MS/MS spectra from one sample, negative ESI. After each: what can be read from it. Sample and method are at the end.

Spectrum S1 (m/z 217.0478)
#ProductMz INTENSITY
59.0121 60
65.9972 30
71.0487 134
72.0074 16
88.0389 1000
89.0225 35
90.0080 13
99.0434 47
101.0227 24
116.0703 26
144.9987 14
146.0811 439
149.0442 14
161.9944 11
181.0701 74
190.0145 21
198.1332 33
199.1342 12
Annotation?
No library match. No formula scored well. Low-mass fragments fit 88.0389 C3H6NO2-, 59.0121 C2H3O2-.

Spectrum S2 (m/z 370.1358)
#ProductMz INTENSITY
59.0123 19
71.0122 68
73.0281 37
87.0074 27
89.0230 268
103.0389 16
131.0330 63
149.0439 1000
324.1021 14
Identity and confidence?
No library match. No formula scored well. Low-mass fragments fit 89.0230 C3H5O3-, 71.0122 C3H3O2-.

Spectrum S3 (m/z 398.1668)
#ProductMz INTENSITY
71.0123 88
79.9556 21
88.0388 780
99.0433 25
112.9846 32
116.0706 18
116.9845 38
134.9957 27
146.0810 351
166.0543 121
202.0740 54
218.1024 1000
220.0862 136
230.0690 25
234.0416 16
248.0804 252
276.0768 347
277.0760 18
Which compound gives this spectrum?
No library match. No formula scored well. Precursor loses C6H12O6 to 218.1024. Low-mass fragments fit 146.0810 C6H12NO3-, 88.0388 C3H6NO2-, 71.0123 C3H3O2-.
